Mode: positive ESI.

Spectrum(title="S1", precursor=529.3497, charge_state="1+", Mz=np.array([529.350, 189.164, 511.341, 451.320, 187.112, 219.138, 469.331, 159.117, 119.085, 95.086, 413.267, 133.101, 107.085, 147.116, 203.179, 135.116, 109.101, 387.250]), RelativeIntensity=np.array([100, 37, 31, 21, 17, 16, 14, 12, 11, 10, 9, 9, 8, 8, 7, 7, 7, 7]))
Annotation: Ion formula probably C30H50NaO6+. This scan alone may not settle the call. Eluted at 6.9 min.
Annotated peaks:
  529.350 = C30H50NaO6+ precursor
  511.341 = C30H48NaO5+ loss of H2O
  469.331 = C30H45O4+ loss of H5NaO2
  451.320 = C30H43O3+ loss of H7NaO3
  413.267 = C24H38NaO4+
  387.250 = C22H36NaO4+
  219.138 = C14H19O2+
  203.179 = C15H23+
  189.164 = C14H21+
  187.112 = C13H15O+
  159.117 = C12H15+
  147.116 = C11H15+
  135.116 = C10H15+
  119.085 = C9H11+
  109.101 = C8H13+
  107.085 = C8H11+
  95.086 = C7H11+

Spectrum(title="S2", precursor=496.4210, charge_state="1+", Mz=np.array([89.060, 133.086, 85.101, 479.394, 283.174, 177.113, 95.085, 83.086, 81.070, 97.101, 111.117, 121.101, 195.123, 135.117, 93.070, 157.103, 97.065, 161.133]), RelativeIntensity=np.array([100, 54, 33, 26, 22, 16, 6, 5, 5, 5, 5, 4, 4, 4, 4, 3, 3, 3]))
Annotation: Tentatively 3,6,9,12,15,18-Hexaoxadotriacontan-1-ol, CCCCCCCCCCCCCCOCCOCCOCCOCCOCCOCCO or a related isomer (C26H54O7, [M+NH4]+). Class: Organooxygen compounds. Eluted at 6.9 min.
Annotated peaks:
  479.394 = C26H55O7+ loss of NH3
  283.174 = C12H27O7+
  111.117 = C8H15+
  97.101 = C7H13+
  95.085 = C7H11+
  85.101 = C6H13+
  83.086 = C6H11+
  81.070 = C6H9+
Structure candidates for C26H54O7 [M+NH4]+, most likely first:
  3,6,9,12,15,18-Hexaoxadotriacontan-1-ol, CCCCCCCCCCCCCCOCCOCCOCCOCCOCCOCCO 58%
  other 42%

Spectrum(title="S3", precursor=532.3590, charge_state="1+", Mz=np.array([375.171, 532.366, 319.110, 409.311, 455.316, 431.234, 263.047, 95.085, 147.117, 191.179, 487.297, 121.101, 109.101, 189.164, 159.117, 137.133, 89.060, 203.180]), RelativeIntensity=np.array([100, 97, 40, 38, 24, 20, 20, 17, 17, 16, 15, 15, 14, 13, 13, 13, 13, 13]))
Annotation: Small ions: 159.117 C12H15+, 147.117 C11H15+, 137.133 C10H17+, 109.101 C8H13+, 95.085 C7H11+, 89.060 C4H9O2+. No confident formula. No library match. Eluted at 6.9 min.

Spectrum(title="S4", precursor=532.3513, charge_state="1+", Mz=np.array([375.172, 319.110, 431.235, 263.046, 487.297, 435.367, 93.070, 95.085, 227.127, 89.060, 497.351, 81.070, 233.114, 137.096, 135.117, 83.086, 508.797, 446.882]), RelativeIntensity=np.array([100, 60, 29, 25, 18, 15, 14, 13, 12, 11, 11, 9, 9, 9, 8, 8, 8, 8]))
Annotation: Ion formula C24H54NO9S+; adduct and structure open. This scan alone may not settle the call. Eluted at 7.0 min.

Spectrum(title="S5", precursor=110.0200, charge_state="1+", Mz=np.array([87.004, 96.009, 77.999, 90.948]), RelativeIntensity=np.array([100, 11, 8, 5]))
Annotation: Likely magnesium adduct ion: MgC2H4N3O+. Eluted at 7.0 min.

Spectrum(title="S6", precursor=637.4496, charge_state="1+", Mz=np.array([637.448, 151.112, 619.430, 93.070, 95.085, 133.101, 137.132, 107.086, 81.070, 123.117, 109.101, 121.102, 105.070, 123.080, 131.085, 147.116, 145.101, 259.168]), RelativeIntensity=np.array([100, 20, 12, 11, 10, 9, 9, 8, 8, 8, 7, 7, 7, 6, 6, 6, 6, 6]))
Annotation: Small ions: 151.112 C10H15O+, 147.116 C11H15+, 145.101 C11H13+, 137.132 C10H17+, 131.085 C10H11+, 123.117 C9H15+, 109.101 C8H13+, 107.086 C8H11+, 105.070 C8H9+, 95.085 C7H11+, 93.070 C7H9+, 81.070 C6H9+. No confident formula. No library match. Eluted at 7.0 min.

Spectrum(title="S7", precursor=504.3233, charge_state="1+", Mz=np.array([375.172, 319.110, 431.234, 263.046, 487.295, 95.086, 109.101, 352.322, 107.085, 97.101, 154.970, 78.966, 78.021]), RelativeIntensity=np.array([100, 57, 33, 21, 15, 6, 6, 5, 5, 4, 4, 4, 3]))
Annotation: Tentatively CC(C)(C)c1cc2c(c(C(C)(C)C)c1)OP(=O)(O)Oc1c(cc(C(C)(C)C)cc1C(C)(C)C)C2 (C29H43O4P, [M+NH4]+). Eluted at 7.1 min.
Annotated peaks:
  487.295 = C29H44O4P+ loss of NH3
  431.234 = C25H36O4P+ loss of C4H11N
  375.172 = C21H28O4P+
  319.110 = C17H20O4P+
  263.046 = C13H12O4P+
  109.101 = C8H13+
  107.085 = C8H11+
  97.101 = C7H13+
  95.086 = C7H11+
Structure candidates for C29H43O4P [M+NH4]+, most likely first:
  CC(C)(C)c1cc2c(c(C(C)(C)C)c1)OP(=O)(O)Oc1c(cc(C(C)(C)C)cc1C(C)(C)C)C2 62%
  other 38%

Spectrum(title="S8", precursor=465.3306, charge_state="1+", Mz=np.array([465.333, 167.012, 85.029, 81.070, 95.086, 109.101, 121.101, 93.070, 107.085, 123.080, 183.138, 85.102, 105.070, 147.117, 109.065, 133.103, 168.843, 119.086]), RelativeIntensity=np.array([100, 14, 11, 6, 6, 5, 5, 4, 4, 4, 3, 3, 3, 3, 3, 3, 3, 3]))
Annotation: Small ions: 147.117 C11H15+, 119.086 C9H11+, 109.101 C8H13+, 109.065 C7H9O+, 107.085 C8H11+, 105.070 C8H9+, 95.086 C7H11+, 93.070 C7H9+, 85.102 C6H13+, 85.029 C4H5O2+, 81.070 C6H9+. No confident formula. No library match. Eluted at 7.1 min.

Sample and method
Species named by the depositors: Homo sapiens
MS platform: Q Exactive
Study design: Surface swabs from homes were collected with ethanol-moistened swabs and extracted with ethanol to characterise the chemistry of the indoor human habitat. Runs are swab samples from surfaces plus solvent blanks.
Material: surface swab
Setting: house
Extract: ethanol
Project: Homechem LCMS data
Keywords: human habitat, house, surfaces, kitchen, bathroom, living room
